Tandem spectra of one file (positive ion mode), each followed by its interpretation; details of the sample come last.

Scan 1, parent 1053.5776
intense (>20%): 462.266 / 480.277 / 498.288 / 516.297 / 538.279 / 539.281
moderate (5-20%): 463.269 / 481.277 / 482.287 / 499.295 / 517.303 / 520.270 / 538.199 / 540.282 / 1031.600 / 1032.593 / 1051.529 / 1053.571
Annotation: The ion is C52H90N2NaO14S2+. tR 257 s.

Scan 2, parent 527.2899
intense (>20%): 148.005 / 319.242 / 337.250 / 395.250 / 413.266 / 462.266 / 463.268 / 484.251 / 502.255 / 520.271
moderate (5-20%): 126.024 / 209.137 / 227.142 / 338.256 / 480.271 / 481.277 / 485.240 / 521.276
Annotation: Precursor loses C3H6 to 485.240, C5H8O4 to 395.250. Tentative composition C27H43O10+. A better scan would help confirm this. tR 257 s.

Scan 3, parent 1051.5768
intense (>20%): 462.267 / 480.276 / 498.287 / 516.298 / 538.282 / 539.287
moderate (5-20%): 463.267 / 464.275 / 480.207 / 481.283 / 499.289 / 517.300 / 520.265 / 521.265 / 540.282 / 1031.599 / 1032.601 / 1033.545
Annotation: Tentative composition C54H89N2O14P2+. This spectrum alone may not be enough to confirm it. tR 258 s.

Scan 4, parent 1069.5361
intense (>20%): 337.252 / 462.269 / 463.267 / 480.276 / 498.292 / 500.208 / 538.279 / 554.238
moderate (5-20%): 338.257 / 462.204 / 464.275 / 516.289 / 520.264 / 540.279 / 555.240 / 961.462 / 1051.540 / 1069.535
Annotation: Tentative composition C52H90KN2O14S2+. This ion alone may not settle the call. tR 261 s.

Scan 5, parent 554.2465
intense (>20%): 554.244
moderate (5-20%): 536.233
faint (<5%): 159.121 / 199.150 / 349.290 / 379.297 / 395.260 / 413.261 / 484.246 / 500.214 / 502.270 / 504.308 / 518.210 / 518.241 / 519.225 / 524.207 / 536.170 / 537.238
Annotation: Precursor loses 3 H2O to 500.214. Tentative composition C29H36N3O8+. A better scan would help confirm this. tR 262 s.

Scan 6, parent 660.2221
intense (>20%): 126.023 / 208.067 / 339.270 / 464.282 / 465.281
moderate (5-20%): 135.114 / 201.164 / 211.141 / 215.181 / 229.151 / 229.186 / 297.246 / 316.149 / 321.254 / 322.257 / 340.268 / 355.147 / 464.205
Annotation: Likely formula C26H45NO12S3 ([M+H]+, ion C26H46NO12S3+). tR 270 s.
Candidates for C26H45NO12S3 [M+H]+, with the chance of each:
- CC(CCC(=O)NCCS(=O)(=O)O)C1CCC2C3C(OS(=O)(=O)O)CC4CC(OS(=O)(=O)O)CCC4(C)C3CCC12C (in silico): 0.12
- CC(CCC(=O)NCCS(=O)(=O)O)C1CCC2C3CCC4CC(OS(=O)(=O)O)C(OS(=O)(=O)O)CC4(C)C3CCC12C: 0.07
- CC(CCC(=O)NCCS(=O)(=O)O)C1CCC2C3CCC4CC(OS(=O)(=O)O)CCC4(C)C3CC(OS(=O)(=O)O)C12C (in silico): 0.05
- none of these: 0.76

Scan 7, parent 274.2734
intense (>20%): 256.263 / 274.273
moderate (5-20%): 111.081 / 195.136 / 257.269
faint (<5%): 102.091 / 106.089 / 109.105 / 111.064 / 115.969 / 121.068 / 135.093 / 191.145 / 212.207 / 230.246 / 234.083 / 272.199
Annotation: Precursor loses H2O to 256.263. Likely formula C16H35NO2 ([M+H]+, ion C16H36NO2+). tR 285 s.
Candidates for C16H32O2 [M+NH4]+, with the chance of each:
- Palmitic acid, CCCCCCCCCCCCCCCC(=O)O: 0.13
- none of these: 0.87

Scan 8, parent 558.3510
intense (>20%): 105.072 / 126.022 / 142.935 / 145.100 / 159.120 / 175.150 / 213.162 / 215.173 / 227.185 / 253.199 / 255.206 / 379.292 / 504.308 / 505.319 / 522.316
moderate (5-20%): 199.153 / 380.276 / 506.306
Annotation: Likely formula C29H51NO7S ([M+H]+, ion C29H52NO7S+). Class: Steroids and steroid derivatives. A better scan would help confirm this. tR 295 s.
Candidates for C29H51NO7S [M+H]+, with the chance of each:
- CC(CCCC(C)C1CCC2C3C(O)CC4CC(O)CCC4(C)C3CC(O)C12C)C(=O)NCCS(=O)(=O)O: 0.05
- CC(CCCC(C)C1CCC2C3C(O)CC4CC(O)CC(O)C4(C)C3CCC12C)C(=O)NCCS(=O)(=O)O: 0.03
- CC(CCC(O)C(C)C(=O)NCCS(=O)(=O)O)C1CCC2C3C(O)CC4CC(O)CCC4(C)C3CCC12C (in silico): 0.03
- none of these: 0.89

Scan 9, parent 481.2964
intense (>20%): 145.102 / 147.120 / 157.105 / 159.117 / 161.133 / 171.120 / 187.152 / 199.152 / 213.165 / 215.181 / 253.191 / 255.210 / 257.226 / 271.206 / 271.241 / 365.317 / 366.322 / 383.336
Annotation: Likely formula C27H48O7S ([M+H-2H2O]+, ion C27H45O5S+). tR 327 s.

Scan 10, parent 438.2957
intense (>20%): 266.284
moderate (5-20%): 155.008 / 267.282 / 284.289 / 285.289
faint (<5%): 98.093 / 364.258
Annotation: Tentatively the lipid LPE O-16:1 (C21H44NO6P, [M+H]+). A better scan would help confirm this. tR 360 s.

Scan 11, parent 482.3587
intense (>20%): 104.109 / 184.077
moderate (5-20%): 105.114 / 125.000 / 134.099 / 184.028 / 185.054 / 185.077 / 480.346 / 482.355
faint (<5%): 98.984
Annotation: The ion is C24H53NO6P+. tR 363 s.

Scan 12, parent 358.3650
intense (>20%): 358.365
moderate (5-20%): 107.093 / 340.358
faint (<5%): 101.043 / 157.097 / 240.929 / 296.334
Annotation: Precursor loses H2O to 340.358. The ion is C22H48NO2+. A better scan would help confirm this. tR 367 s.

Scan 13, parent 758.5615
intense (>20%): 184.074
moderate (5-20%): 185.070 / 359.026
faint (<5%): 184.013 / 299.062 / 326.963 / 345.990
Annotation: Tentative composition C42H81NO8P+. tR 403 s.

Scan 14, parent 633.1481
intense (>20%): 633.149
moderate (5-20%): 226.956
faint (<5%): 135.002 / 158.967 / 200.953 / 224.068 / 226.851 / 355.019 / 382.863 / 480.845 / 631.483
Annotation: Reads as siloxane background ion. A better scan would help confirm this. tR 486 s.

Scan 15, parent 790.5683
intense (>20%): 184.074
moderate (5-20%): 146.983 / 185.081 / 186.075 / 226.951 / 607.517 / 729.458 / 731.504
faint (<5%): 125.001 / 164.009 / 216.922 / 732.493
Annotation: Tentative composition C46H81NO7P+. Class: Glycerophospholipids. tR 509 s.

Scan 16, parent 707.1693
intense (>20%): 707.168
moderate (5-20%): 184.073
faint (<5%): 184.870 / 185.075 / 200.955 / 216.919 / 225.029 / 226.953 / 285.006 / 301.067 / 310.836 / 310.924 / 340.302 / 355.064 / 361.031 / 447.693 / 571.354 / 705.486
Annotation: Reads as siloxane background ion. A better scan would help confirm this. tR 512 s.

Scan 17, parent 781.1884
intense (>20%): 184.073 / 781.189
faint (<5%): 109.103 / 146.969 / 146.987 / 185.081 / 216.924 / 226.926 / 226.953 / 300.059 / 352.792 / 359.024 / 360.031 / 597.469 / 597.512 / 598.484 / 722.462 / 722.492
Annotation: Reads as siloxane background ion. A better scan would help confirm this. tR 535 s.

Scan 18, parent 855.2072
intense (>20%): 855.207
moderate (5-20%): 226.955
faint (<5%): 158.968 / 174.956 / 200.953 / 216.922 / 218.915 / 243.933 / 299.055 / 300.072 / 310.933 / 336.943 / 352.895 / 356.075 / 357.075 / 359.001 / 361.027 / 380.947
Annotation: Tentative composition C42H40NaO18+. A better scan would help confirm this. tR 556 s.

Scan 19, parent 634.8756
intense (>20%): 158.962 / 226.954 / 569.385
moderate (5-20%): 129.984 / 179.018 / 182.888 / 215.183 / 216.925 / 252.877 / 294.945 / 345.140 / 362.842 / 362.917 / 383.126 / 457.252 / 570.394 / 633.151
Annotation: Reads as inorganic or metal-containing ion. A better scan would help confirm this. tR 562 s.

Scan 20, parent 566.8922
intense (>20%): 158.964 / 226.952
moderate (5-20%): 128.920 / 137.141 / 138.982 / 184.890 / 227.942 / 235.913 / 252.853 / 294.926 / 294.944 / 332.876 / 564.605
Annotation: Reads as salt cluster ion (C8O8F12Na5+). tR 565 s.

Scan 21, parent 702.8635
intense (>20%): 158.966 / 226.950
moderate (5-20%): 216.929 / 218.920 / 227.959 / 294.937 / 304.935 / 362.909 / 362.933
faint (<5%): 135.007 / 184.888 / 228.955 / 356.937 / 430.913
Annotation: Reads as salt cluster ion (C7H14O21P2Na9+). A better scan would help confirm this. tR 569 s.

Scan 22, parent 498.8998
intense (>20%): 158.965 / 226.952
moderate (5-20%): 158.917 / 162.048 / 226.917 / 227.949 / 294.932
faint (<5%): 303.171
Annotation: Reads as inorganic or metal-containing ion. tR 578 s.

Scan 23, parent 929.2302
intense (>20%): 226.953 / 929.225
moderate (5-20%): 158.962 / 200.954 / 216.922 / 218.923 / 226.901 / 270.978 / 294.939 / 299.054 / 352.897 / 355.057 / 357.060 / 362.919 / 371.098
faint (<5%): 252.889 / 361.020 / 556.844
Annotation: Reads as siloxane background ion. A better scan would help confirm this. tR 581 s.

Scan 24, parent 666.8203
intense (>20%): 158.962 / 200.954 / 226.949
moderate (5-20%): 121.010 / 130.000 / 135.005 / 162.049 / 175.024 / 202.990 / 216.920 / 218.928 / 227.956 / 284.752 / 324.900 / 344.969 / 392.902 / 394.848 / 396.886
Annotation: Reads as inorganic or metal-containing ion. tR 581 s.

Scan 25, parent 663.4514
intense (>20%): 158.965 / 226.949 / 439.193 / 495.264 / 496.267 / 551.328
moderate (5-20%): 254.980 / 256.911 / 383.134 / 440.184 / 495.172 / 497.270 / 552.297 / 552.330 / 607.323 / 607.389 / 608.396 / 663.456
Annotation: Precursor loses C4H8 to 607.389. The ion is C42H64O4P+. A better scan would help confirm this. Some main peaks are unassigned, so the spectrum may be mixed. tR 588 s.

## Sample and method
Source given for the study: animalia
Mass spectrometer: maXis
Preparation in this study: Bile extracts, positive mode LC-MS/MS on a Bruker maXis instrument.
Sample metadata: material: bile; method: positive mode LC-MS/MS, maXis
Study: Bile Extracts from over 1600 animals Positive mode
